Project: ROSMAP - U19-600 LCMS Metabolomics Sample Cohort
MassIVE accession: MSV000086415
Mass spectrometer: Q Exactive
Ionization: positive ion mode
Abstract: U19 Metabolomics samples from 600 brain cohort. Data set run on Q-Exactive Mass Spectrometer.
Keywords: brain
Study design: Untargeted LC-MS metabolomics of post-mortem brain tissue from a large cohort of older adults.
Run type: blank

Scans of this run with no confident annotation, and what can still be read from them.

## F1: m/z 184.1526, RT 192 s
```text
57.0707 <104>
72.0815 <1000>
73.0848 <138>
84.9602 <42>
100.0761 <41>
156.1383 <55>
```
Composition C10H19N2O+; not identified further. What was isolated is the M+1 isotope of that ion.

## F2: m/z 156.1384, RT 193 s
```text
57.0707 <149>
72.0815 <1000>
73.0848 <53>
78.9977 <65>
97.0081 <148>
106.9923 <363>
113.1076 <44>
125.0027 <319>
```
Likely formula C9H17NO ([M+H]+, ion C9H18NO+).

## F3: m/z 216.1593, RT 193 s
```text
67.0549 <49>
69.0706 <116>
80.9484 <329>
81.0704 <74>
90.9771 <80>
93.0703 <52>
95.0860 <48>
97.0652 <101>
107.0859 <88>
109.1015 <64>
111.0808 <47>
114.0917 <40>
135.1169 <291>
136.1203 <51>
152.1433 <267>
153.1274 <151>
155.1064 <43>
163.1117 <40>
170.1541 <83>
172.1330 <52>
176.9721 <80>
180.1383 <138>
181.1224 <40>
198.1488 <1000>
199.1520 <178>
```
Likely formula C11H21NO3 ([M+H]+, ion C11H22NO3+).
Candidates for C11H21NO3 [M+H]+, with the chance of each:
11-amino-11-oxoundecanoic acid, NC(=O)CCCCCCCCCC(=O)O (in silico) 0.17
not listed 0.83

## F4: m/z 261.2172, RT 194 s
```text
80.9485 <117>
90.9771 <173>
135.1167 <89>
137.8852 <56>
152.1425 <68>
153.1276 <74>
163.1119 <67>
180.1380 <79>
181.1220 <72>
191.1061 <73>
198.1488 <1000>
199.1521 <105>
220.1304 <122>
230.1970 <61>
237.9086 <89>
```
Tentative composition C13H29N2O3+. Another ion of the same compound would help confirm this.

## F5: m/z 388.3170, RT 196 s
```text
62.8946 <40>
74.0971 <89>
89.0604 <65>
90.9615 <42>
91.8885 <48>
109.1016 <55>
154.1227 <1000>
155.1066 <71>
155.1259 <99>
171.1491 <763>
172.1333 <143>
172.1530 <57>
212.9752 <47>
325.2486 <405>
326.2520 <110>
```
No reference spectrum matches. Ranked ion formulas (unconfirmed): C20H42N3O4+ (score 0.19, explains 67%). Small ions: 109.1016 C8H13+, 89.0604 C4H9O2+, 74.0971 C4H12N+.

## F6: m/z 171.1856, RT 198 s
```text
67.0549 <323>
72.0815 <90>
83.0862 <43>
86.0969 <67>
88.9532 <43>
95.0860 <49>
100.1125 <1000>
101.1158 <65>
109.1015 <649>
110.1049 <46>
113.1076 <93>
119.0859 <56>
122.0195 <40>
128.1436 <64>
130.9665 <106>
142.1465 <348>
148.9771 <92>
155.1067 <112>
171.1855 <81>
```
Likely formula C10H22N2 ([M+H]+, ion C10H23N2+).

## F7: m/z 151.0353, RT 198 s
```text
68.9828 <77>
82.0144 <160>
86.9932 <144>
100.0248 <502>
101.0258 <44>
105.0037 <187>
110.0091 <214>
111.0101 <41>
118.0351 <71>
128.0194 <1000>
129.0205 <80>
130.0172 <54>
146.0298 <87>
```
Probably not a sample metabolite as such: magnesium adduct ion, MgC5H7N2O2+.

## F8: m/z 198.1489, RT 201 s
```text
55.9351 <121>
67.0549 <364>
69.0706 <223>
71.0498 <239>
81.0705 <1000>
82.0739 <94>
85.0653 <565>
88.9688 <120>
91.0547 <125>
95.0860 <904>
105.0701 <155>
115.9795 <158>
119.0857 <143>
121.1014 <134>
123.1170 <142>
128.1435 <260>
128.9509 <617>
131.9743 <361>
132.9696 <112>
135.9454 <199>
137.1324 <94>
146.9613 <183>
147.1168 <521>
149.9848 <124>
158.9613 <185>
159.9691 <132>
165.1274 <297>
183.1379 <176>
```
Tentative composition C11H20NO2+. A better scan would help confirm this.

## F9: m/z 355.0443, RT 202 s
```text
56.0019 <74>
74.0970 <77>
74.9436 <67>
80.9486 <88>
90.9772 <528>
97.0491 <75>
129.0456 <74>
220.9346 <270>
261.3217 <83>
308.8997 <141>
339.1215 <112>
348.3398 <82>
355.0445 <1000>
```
Reads as inorganic or metal-containing ion. A better scan would help confirm this.

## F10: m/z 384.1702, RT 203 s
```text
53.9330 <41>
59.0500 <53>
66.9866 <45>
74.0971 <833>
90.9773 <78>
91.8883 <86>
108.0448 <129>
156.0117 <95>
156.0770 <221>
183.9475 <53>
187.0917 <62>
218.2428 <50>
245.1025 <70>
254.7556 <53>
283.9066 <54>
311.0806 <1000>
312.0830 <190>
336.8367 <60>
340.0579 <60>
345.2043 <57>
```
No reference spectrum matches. No formula scored well. Small ions: 156.0770 C6H10N3O2+, 108.0448 C6H6NO+, 74.0971 C4H12N+.

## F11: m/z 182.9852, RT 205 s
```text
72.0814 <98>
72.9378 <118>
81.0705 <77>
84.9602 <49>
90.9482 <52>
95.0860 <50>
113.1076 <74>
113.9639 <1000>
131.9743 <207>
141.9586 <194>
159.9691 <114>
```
Reads as inorganic or metal-containing ion.

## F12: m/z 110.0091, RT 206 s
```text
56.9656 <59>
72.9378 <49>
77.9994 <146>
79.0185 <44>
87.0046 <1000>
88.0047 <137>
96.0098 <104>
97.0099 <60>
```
Probably not a sample metabolite as such: magnesium adduct ion, MgC3H4NO2+.

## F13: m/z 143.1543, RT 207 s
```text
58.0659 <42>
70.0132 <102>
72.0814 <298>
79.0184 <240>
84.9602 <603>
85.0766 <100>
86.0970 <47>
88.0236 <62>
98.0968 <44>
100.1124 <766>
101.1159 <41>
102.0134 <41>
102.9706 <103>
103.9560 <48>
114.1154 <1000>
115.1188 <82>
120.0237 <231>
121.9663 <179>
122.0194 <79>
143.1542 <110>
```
Likely formula C8H18N2 ([M+H]+, ion C8H19N2+).

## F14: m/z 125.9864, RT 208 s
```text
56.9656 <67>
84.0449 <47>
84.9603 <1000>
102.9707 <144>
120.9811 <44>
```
Probably not a sample metabolite as such: calcium adduct ion, CaC3H4NO2+.

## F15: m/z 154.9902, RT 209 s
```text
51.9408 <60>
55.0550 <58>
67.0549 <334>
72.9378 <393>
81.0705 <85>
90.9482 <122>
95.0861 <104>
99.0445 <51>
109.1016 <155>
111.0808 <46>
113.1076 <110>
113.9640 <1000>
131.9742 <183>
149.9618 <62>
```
Probably not a sample metabolite as such: iron adduct ion, FeC4H7N2O+.

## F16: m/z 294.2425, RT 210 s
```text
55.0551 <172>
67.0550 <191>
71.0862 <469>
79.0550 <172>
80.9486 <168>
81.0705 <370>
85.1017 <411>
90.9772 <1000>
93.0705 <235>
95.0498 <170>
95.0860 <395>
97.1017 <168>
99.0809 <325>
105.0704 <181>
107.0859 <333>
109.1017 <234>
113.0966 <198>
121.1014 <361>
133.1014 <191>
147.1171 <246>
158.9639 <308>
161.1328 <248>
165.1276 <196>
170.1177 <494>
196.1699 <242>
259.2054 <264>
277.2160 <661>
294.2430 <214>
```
Assigned ions: 277.2160 C18H29O2+, 170.1177 C9H16NO2+, 95.0860 C7H11+, 85.1017 C6H13+, 81.0705 C6H9+, 71.0862 C5H11+. Tentative composition C18H32NO2+.

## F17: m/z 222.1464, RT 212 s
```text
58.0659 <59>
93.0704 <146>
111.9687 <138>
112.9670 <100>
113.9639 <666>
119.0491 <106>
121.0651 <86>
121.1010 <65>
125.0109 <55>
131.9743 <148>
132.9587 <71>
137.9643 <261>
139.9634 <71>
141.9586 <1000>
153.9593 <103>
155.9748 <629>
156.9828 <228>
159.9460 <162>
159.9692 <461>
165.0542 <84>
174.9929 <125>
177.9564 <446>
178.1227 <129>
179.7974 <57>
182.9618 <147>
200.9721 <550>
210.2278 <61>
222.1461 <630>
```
Composition C11H21NNaO2+; not identified further. Another ion of the same compound would help confirm this. Much of the strong signal is not assigned to this ion.

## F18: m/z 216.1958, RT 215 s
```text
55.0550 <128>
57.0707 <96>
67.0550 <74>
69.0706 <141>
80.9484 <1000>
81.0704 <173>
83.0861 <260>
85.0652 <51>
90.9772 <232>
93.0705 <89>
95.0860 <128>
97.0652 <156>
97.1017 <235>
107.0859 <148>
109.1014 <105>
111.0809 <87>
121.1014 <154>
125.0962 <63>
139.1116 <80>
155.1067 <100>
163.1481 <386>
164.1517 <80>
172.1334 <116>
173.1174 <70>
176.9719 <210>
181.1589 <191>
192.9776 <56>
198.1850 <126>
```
Likely formula C12H22O2 ([M+NH4]+, ion C12H26NO2+). A better scan would help confirm this.

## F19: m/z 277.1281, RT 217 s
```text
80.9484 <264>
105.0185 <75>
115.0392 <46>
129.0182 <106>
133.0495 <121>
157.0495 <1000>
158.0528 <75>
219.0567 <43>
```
Fragments: 157.0495 C7H9O4+, 133.0495 C5H9O4+, 129.0182 C5H5O4+, 105.0185 C3H5O4+. Likely Triethyl citrate, CCOC(=O)CC(O)(CC(=O)OCC)C(=O)OCC (C12H20O7, [M+H]+). Likely class: Carboxylic acids and derivatives.
Candidates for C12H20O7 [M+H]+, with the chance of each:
Triethyl citrate, CCOC(=O)CC(O)(CC(=O)OCC)C(=O)OCC 0.85
not listed 0.15
